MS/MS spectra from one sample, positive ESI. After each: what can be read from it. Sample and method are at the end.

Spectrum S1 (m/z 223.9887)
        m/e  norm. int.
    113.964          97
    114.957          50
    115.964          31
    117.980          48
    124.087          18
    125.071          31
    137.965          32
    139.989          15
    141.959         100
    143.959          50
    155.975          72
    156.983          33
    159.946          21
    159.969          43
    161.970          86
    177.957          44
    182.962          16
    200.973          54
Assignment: Reads as inorganic or metal-containing ion. It comes off at 373 s.

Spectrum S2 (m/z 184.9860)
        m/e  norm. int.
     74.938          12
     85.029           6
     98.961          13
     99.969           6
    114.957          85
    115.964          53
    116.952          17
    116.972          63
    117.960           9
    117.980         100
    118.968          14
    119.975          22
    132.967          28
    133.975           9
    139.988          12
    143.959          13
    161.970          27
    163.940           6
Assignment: Reads as inorganic or metal-containing ion. It comes off at 351 s.

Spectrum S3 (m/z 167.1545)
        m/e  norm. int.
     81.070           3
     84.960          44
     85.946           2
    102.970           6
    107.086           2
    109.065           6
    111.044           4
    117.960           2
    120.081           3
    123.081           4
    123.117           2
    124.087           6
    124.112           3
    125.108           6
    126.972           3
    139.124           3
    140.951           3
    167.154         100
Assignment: Tentative composition C10H19N2+. This spectrum alone may not be enough to confirm it. It comes off at 366 s.

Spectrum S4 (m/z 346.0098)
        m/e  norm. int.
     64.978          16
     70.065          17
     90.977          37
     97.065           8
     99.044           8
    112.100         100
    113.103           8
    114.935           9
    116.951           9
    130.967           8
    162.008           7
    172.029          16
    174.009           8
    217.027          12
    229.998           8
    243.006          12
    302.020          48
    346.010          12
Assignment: Probably not a sample metabolite as such: iron adduct ion, FeC10H14N2O8+. A better scan would help confirm this. It comes off at 369 s.

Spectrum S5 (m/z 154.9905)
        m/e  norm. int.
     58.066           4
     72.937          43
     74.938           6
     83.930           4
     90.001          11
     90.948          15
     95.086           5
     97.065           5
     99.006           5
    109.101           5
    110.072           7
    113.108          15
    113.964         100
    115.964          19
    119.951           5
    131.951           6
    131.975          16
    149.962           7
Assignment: Reads as inorganic or metal-containing ion. It comes off at 367 s.

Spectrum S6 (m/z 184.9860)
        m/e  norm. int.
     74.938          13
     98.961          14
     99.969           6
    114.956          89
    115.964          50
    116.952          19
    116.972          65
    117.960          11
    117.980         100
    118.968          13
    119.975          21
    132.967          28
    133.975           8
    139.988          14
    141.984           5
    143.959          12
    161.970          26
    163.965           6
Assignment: Reads as inorganic or metal-containing ion. It comes off at 372 s.

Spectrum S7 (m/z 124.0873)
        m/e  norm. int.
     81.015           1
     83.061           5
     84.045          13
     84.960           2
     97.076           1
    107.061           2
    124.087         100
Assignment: Tentative composition C6H10N3+. It comes off at 367 s.

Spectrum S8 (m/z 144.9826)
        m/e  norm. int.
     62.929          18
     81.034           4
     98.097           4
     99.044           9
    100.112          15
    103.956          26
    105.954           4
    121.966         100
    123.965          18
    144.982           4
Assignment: Reads as inorganic or metal-containing ion. It comes off at 360 s.

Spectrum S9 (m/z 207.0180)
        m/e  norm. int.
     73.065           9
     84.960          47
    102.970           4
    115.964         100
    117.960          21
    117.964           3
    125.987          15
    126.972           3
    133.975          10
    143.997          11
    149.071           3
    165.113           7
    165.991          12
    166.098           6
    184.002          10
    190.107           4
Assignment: Reads as inorganic or metal-containing ion. It comes off at 354 s.

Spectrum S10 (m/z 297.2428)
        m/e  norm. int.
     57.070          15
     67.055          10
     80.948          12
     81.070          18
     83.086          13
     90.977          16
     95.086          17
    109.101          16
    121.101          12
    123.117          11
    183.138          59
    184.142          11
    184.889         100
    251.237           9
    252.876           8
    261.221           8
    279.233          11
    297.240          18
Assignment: The ion is C18H33O3+. It comes off at 348 s.
Peak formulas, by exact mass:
57.070: C4H9+
67.055: C5H7+
81.070: C6H9+
83.086: C6H11+
95.086: C7H11+
109.101: C8H13+
121.101: C9H13+
123.117: C9H15+
183.138: C11H19O2+
251.237: C17H31O+ loss of CH2O2
261.221: C18H29O+ loss of 2 H2O
279.233: C18H31O2+ loss of H2O
297.240: C18H33O3+ (precursor)

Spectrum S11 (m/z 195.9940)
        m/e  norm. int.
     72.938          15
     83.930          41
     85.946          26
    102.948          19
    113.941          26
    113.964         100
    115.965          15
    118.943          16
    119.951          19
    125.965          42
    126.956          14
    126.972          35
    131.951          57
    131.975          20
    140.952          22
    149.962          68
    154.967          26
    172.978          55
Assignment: Reads as inorganic or metal-containing ion. It comes off at 358 s.

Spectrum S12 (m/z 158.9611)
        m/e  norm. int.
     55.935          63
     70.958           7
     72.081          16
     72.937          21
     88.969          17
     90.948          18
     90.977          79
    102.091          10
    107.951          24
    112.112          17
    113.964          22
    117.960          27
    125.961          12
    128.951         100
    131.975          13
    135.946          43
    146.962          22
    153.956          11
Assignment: Reads as inorganic or metal-containing ion. It comes off at 357 s.

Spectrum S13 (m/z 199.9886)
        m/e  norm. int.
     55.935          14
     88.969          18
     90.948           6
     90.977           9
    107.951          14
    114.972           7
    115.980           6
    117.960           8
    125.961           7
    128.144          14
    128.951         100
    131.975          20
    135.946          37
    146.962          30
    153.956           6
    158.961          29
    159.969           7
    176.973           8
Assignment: Reads as inorganic or metal-containing ion. It comes off at 371 s.

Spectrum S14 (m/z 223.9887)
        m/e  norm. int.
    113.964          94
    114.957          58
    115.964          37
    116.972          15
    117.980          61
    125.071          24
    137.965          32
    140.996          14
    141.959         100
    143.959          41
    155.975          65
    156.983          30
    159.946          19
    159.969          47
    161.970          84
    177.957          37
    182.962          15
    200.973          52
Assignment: Reads as inorganic or metal-containing ion. It comes off at 352 s.

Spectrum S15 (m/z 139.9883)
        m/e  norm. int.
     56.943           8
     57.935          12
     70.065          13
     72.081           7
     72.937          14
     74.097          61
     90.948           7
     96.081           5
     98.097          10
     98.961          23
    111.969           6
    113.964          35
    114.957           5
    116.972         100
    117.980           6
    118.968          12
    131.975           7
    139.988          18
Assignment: Reads as inorganic or metal-containing ion. It comes off at 355 s.

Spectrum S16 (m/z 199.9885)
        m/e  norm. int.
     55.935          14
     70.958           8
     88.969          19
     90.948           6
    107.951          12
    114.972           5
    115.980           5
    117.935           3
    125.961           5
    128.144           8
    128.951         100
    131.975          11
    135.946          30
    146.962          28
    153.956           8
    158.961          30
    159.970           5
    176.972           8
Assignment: Reads as inorganic or metal-containing ion. It comes off at 346 s.

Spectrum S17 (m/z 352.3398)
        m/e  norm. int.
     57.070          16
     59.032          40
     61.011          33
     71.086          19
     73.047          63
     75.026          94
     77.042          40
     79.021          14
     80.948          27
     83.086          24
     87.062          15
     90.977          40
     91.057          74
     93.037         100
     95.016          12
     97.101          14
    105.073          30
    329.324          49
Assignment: Small ions: 97.101 C7H13+, 83.086 C6H11+, 71.086 C5H11+, 57.070 C4H9+. Formula: undetermined. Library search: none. It comes off at 358 s.

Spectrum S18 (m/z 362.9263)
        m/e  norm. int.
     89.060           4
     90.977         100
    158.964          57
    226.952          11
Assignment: Probably not a sample metabolite as such: salt cluster ion, C5H5O10Na6+. It comes off at 353 s.

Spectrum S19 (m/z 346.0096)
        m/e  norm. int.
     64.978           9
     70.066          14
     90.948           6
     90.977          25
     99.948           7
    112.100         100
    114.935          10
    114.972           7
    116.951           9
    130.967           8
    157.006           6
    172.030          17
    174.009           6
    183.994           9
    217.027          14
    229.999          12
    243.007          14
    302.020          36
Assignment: Probably not a sample metabolite as such: iron adduct ion, FeC10H14N2O8+. A better scan would help confirm this. It comes off at 346 s.

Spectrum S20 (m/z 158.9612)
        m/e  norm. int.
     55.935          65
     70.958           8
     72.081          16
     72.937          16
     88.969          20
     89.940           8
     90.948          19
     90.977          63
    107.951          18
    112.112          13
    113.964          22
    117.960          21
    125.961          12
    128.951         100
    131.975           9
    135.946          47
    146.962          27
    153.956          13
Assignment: Reads as inorganic or metal-containing ion. It comes off at 345 s.

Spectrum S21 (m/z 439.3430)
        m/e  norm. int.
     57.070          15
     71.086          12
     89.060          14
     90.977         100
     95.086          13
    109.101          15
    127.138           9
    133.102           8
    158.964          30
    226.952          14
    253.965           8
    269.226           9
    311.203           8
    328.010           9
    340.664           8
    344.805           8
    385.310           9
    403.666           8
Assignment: Small ions: 133.102 C10H13+, 109.101 C8H13+, 95.086 C7H11+, 89.060 C4H9O2+, 71.086 C5H11+, 57.070 C4H9+. Formula: undetermined. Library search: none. It comes off at 359 s.

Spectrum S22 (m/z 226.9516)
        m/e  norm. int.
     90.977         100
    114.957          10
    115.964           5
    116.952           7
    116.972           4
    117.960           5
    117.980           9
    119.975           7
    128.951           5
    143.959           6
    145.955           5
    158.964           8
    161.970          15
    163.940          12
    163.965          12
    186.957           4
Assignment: Reads as inorganic or metal-containing ion. It comes off at 350 s.

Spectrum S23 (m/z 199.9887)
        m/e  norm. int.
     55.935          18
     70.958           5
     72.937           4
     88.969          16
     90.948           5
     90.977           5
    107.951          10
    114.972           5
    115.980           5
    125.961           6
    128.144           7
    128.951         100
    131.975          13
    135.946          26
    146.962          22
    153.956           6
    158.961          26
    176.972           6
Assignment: Reads as inorganic or metal-containing ion. It comes off at 358 s.

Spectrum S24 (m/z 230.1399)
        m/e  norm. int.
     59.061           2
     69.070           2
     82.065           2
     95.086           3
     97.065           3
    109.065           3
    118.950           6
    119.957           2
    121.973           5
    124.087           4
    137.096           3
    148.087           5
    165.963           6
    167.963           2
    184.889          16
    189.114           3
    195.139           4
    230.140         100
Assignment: Tentative composition C12H16N5+. A better scan would help confirm this. It comes off at 352 s.

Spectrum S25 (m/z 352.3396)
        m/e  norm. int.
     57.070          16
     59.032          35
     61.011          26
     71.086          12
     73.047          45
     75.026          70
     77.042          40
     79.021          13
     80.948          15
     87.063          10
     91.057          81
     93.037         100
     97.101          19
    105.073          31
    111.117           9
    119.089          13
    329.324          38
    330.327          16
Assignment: Small ions: 111.117 C8H15+, 97.101 C7H13+, 71.086 C5H11+, 57.070 C4H9+. Formula: undetermined. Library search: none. It comes off at 369 s.

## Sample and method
Organism: Homo sapiens
Mass spectrometer: Q Exactive
Study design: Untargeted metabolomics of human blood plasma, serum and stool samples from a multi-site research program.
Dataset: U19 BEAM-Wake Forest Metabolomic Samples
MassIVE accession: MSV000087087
